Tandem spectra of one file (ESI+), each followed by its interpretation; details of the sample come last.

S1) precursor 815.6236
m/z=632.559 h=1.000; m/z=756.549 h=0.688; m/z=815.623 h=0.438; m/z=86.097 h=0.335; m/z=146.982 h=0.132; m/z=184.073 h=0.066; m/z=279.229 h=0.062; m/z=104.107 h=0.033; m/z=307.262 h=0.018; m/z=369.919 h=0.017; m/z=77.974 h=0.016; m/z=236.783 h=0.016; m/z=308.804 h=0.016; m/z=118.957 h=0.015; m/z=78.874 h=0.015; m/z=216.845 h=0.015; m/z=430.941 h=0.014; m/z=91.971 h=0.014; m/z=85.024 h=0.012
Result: Likely formula C43H89N2O8P ([M+Na]+, ion C43H89N2NaO8P+). Likely class: Sphingolipids. Estimated probability 0.77. It comes off at 8.5 min.
Fragment ions: 86.097 C5H12N+; 146.982 C2H5NaO4P+; 756.549 C40H80NNaO8P+ loss of C3H9N; 815.623 C43H89N2NaO8P+ precursor

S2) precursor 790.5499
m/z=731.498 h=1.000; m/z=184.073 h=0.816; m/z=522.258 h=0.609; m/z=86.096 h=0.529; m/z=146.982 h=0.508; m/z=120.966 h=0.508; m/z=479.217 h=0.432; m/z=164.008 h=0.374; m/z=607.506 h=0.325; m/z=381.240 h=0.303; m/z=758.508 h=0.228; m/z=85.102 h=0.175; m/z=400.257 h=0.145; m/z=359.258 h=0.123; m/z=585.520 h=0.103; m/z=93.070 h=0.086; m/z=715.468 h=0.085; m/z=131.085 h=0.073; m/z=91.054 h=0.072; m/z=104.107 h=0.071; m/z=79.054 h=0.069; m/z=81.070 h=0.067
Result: Small ions: 131.085 C10H11+, 104.107 C5H14NO+, 93.070 C7H9+, 91.054 C7H7+, 86.096 C5H12N+, 85.102 C6H13+, 81.070 C6H9+, 79.054 C6H7+. No confident formula. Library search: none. It comes off at 8.7 min.

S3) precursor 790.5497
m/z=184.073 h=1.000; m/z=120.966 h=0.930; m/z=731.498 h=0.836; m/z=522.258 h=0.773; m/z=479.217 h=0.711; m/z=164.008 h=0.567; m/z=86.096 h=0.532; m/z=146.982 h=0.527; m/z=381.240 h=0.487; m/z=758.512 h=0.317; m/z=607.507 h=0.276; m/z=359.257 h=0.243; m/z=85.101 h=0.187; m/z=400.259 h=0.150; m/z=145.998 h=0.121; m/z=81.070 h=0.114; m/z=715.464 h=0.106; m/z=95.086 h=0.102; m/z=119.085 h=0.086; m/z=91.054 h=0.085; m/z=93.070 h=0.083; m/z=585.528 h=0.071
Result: Small ions: 119.085 C9H11+, 95.086 C7H11+, 93.070 C7H9+, 91.054 C7H7+, 86.096 C5H12N+, 85.101 C6H13+, 81.070 C6H9+. No confident formula. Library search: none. It comes off at 8.6 min.

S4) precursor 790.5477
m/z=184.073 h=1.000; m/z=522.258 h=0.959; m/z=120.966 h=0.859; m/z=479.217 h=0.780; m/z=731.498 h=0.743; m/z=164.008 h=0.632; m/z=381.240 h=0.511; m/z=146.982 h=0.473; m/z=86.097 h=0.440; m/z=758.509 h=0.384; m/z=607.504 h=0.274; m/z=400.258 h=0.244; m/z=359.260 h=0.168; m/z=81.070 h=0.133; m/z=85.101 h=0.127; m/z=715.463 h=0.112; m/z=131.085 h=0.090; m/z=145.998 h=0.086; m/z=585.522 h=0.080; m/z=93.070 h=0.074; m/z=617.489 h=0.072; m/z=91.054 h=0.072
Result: Small ions: 131.085 C10H11+, 93.070 C7H9+, 91.054 C7H7+, 86.097 C5H12N+, 85.101 C6H13+, 81.070 C6H9+. No confident formula. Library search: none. It comes off at 8.4 min.

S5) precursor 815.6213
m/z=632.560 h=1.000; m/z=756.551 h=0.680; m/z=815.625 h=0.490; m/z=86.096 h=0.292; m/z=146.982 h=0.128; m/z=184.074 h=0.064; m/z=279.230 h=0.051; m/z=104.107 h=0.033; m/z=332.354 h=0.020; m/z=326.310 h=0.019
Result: Likely formula C43H89N2O8P ([M+Na]+, ion C43H89N2NaO8P+). Likely class: Sphingolipids. Estimated probability 0.77. It comes off at 8.7 min.
Fragment ions: 86.096 C5H12N+; 146.982 C2H5NaO4P+; 756.551 C40H80NNaO8P+ loss of C3H9N; 815.625 C43H89N2NaO8P+ precursor

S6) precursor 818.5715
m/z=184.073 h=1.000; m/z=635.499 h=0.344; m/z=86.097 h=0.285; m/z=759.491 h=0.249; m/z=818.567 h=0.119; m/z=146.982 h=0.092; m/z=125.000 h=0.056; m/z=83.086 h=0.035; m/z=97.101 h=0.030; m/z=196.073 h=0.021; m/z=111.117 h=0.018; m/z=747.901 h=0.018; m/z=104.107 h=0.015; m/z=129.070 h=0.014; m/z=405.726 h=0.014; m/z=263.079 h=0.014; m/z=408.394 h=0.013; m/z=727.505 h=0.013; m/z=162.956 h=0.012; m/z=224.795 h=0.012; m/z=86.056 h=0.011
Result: Tentative composition C45H82NNaO8P+. Likely class: Glycerophospholipids. Estimated probability 0.82. It comes off at 8.5 min.
Fragment ions: 86.097 C5H12N+; 146.982 C2H5NaO4P+; 759.491 C42H73NaO8P+ loss of C3H9N; 818.567 C45H82NNaO8P+ precursor

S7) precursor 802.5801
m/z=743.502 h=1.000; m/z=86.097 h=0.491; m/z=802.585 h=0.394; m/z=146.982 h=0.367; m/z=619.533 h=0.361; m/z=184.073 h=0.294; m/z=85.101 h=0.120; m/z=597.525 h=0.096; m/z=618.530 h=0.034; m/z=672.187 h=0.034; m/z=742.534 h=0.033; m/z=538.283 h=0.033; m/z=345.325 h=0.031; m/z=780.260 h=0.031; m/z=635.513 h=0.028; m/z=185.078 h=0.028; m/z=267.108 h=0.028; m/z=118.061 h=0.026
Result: Small ions: 86.097 C5H12N+, 85.101 C6H13+. No confident formula. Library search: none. It comes off at 8.9 min.

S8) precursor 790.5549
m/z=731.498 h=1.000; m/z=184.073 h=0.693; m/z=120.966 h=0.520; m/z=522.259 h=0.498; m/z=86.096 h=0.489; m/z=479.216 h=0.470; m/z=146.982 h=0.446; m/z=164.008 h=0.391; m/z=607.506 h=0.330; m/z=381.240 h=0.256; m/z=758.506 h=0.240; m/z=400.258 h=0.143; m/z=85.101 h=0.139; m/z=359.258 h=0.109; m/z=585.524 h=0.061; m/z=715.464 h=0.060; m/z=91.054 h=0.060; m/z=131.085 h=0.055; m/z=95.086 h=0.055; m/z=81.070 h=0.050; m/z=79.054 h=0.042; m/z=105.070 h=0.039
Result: Tentative composition C42H81NO10P+. A better scan would help confirm this. Estimated probability 0.71. It comes off at 8.8 min.
Fragment ions: 79.054 C6H7+; 81.070 C6H9+; 85.101 C6H13+; 86.096 C5H12N+; 91.054 C7H7+; 95.086 C7H11+; 131.085 C10H11+; 184.073 C5H15NO4P+; 359.258 C23H35O3+; 522.259 C24H43O10P+•; 585.524 C39H69O3+; 758.506 C41H75O10P+•

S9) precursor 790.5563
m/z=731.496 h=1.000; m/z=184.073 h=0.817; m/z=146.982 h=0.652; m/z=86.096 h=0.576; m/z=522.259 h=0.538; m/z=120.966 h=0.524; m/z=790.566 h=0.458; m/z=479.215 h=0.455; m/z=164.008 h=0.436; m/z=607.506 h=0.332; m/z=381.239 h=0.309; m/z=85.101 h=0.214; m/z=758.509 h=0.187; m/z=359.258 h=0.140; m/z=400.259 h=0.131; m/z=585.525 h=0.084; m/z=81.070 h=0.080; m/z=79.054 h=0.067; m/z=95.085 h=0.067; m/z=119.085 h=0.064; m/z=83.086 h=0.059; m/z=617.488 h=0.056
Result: Small ions: 119.085 C9H11+, 95.085 C7H11+, 86.096 C5H12N+, 85.101 C6H13+, 83.086 C6H11+, 81.070 C6H9+, 79.054 C6H7+. No confident formula. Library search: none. It comes off at 8.7 min.

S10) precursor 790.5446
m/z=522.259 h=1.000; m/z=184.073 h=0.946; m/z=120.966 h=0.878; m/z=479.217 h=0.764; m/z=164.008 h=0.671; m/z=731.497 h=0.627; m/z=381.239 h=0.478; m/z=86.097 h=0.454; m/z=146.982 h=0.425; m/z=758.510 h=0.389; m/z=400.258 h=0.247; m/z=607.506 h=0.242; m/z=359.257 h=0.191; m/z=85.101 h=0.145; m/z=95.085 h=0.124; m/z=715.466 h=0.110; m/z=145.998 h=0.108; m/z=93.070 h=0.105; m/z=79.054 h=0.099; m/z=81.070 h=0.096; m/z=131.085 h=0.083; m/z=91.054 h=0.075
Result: Small ions: 131.085 C10H11+, 95.085 C7H11+, 93.070 C7H9+, 91.054 C7H7+, 86.097 C5H12N+, 85.101 C6H13+, 81.070 C6H9+, 79.054 C6H7+. No confident formula. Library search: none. It comes off at 8.3 min.

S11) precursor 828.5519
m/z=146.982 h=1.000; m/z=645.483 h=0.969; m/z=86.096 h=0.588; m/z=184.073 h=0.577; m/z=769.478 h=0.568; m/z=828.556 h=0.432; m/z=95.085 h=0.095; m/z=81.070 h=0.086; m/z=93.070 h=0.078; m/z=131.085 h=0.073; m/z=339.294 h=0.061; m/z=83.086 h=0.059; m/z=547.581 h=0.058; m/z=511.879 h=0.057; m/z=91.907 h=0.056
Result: Tentative composition C46H80NNaO8P+. Likely class: Glycerophospholipids. Estimated probability 0.63. It comes off at 8.4 min.
Fragment ions: 81.070 C6H9+; 83.086 C6H11+; 86.096 C5H12N+; 93.070 C7H9+; 95.085 C7H11+; 131.085 C10H11+; 146.982 C2H5NaO4P+; 547.581 C38H75O+; 769.478 C43H71NaO8P+ loss of C3H9N; 828.556 C46H80NNaO8P+ precursor

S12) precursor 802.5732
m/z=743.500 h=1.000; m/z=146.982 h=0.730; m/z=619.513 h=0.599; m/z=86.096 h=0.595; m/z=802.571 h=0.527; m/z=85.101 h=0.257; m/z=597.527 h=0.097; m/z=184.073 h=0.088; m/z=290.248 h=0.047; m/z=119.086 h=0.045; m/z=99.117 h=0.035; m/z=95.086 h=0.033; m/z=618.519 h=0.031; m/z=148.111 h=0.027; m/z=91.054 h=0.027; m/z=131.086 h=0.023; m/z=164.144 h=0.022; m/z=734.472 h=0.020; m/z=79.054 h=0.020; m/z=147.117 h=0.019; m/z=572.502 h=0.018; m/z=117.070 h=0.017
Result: Tentative composition C45H82NNaO7P+. It comes off at 8.5 min.
Fragment ions: 85.101 C6H13+; 86.096 C5H12N+; 119.086 C9H11+; 146.982 C2H5NaO4P+; 290.248 C19H32NO+; 743.500 C42H73NaO7P+ loss of C3H9N; 802.571 C45H82NNaO7P+ precursor

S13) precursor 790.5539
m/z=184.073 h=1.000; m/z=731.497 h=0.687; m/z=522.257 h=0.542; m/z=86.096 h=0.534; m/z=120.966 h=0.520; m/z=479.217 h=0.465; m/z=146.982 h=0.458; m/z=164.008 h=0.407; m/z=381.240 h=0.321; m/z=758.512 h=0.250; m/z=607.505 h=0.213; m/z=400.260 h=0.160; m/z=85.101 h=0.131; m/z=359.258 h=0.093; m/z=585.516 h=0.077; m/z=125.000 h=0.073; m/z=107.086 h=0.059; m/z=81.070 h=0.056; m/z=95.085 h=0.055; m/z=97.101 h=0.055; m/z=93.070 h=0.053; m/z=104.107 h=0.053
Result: Tentative composition C42H81NO10P+. A better scan would help confirm this. Estimated probability 0.53. It comes off at 8.7 min.
Fragment ions: 81.070 C6H9+; 85.101 C6H13+; 86.096 C5H12N+; 93.070 C7H9+; 95.085 C7H11+; 97.101 C7H13+; 104.107 C5H14NO+; 107.086 C8H11+; 125.000 C2H6O4P+; 184.073 C5H15NO4P+; 359.258 C23H35O3+; 381.240 C18H38O6P+; 400.260 C21H39NO4P+; 522.257 C24H43O10P+•; 758.512 C41H75O10P+•

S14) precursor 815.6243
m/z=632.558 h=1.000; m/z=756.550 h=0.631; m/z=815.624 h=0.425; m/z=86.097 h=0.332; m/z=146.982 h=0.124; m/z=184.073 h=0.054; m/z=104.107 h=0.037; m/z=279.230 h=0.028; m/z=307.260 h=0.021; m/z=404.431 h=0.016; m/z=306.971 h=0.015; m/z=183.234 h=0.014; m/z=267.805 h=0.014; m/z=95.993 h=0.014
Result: Likely formula C43H89N2O8P ([M+Na]+, ion C43H89N2NaO8P+). Likely class: Sphingolipids. Estimated probability 0.77. It comes off at 8.4 min.
Fragment ions: 86.097 C5H12N+; 146.982 C2H5NaO4P+; 756.550 C40H80NNaO8P+ loss of C3H9N; 815.624 C43H89N2NaO8P+ precursor

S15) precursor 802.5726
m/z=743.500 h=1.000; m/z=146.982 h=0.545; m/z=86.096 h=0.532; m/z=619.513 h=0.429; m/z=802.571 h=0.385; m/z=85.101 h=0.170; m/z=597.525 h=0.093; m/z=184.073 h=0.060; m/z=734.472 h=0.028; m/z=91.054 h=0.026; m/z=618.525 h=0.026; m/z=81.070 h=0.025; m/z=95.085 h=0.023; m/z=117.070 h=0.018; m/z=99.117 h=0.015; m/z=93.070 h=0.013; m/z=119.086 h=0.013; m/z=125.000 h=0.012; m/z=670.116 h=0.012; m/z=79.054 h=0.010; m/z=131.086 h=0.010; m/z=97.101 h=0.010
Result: Tentative composition C45H82NNaO7P+. It comes off at 8.4 min.
Fragment ions: 85.101 C6H13+; 86.096 C5H12N+; 146.982 C2H5NaO4P+; 743.500 C42H73NaO7P+ loss of C3H9N; 802.571 C45H82NNaO7P+ precursor

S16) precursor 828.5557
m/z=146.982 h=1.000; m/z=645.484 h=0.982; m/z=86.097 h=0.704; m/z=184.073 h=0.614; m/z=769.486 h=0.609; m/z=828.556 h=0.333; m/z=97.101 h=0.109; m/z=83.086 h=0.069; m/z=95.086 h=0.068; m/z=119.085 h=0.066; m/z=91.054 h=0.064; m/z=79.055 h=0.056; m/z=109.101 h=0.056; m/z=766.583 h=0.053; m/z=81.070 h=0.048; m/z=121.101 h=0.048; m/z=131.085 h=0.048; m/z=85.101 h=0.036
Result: Likely formula C46H80NO8P ([M+Na]+, ion C46H80NNaO8P+). Likely class: Glycerophospholipids. Estimated probability 0.82. It comes off at 8.9 min.
Fragment ions: 79.055 C6H7+; 81.070 C6H9+; 83.086 C6H11+; 86.097 C5H12N+; 91.054 C7H7+; 95.086 C7H11+; 97.101 C7H13+; 109.101 C8H13+; 119.085 C9H11+; 121.101 C9H13+; 131.085 C10H11+; 146.982 C2H5NaO4P+; 828.556 C46H80NNaO8P+ precursor

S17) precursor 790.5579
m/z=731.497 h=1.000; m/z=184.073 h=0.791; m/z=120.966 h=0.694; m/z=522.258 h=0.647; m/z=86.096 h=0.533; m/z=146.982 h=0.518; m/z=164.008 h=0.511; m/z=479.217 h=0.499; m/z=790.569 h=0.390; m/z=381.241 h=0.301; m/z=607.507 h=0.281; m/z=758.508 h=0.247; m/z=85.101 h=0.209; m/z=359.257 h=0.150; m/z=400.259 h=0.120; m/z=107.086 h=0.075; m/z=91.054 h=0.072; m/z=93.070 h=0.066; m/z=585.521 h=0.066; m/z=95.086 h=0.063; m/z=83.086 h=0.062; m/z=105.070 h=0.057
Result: Tentative composition C42H81NO10P+. A better scan would help confirm this. Estimated probability 0.71. It comes off at 8.8 min.
Fragment ions: 83.086 C6H11+; 85.101 C6H13+; 86.096 C5H12N+; 91.054 C7H7+; 93.070 C7H9+; 95.086 C7H11+; 105.070 C8H9+; 107.086 C8H11+; 184.073 C5H15NO4P+; 359.257 C23H35O3+; 400.259 C21H39NO4P+; 522.258 C24H43O10P+•; 585.521 C39H69O3+; 758.508 C41H75O10P+•

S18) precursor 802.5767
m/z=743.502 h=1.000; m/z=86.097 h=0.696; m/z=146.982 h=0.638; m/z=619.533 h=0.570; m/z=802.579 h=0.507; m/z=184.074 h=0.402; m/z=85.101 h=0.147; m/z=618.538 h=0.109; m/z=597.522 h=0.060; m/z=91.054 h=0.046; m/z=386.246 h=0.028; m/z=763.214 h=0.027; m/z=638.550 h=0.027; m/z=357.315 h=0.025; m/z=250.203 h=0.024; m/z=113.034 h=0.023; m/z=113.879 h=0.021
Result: Precursor loses C3H9N to 743.502. Small ions: 86.097 C5H12N+, 85.101 C6H13+. No confident formula. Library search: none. It comes off at 8.8 min.

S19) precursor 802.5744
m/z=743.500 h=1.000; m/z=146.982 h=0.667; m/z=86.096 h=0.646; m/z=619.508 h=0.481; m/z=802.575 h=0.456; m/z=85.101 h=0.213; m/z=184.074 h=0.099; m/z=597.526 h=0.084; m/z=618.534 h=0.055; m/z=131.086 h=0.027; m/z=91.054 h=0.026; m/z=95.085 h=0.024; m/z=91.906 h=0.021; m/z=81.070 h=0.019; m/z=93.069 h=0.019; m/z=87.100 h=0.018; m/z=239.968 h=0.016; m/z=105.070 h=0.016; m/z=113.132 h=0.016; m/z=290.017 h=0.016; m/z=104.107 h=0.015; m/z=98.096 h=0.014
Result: Tentative composition C45H82NNaO7P+. It comes off at 8.7 min.
Fragment ions: 85.101 C6H13+; 86.096 C5H12N+; 146.982 C2H5NaO4P+; 597.526 C40H69O3+; 743.500 C42H73NaO7P+ loss of C3H9N; 802.575 C45H82NNaO7P+ precursor

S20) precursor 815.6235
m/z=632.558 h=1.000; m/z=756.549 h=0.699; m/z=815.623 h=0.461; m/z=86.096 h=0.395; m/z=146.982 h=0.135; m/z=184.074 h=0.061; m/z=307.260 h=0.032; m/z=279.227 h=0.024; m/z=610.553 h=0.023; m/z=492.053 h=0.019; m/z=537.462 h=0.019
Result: Likely formula C43H89N2O8P ([M+Na]+, ion C43H89N2NaO8P+). Likely class: Sphingolipids. Estimated probability 0.77. It comes off at 8.3 min.
Fragment ions: 86.096 C5H12N+; 146.982 C2H5NaO4P+; 756.549 C40H80NNaO8P+ loss of C3H9N; 815.623 C43H89N2NaO8P+ precursor

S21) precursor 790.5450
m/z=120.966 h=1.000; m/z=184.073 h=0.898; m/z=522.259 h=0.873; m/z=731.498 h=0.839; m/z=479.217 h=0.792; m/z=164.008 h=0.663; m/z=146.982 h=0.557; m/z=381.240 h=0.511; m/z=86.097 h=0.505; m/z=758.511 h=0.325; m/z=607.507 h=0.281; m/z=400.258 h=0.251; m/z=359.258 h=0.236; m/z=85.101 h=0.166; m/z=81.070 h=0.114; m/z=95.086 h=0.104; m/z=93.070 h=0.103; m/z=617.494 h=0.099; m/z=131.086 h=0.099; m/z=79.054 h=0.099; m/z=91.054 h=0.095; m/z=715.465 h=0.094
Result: Small ions: 131.086 C10H11+, 95.086 C7H11+, 93.070 C7H9+, 91.054 C7H7+, 86.097 C5H12N+, 85.101 C6H13+, 81.070 C6H9+, 79.054 C6H7+. No confident formula. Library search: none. It comes off at 8.5 min.

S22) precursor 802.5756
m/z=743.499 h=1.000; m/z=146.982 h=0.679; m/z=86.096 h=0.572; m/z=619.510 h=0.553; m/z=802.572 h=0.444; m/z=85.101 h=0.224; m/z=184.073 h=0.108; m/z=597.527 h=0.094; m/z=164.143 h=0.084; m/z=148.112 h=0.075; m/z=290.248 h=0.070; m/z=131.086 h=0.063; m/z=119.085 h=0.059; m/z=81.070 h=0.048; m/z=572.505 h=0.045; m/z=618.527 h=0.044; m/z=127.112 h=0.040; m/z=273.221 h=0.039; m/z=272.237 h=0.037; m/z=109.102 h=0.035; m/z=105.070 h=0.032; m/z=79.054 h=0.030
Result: Tentative composition C45H82NNaO7P+. It comes off at 8.6 min.
Fragment ions: 81.070 C6H9+; 85.101 C6H13+; 86.096 C5H12N+; 119.085 C9H11+; 127.112 C8H15O+; 131.086 C10H11+; 146.982 C2H5NaO4P+; 148.112 C10H14N+; 164.143 C11H18N+; 290.248 C19H32NO+; 743.499 C42H73NaO7P+ loss of C3H9N; 802.572 C45H82NNaO7P+ precursor

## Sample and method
Source: Tunicata
Instrument: 6545 Q-TOF LC/MS
Preparation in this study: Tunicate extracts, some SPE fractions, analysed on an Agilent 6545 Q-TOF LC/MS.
Material: tunicate
Method: Agilent 6545 Q-TOF LC/MS
Study: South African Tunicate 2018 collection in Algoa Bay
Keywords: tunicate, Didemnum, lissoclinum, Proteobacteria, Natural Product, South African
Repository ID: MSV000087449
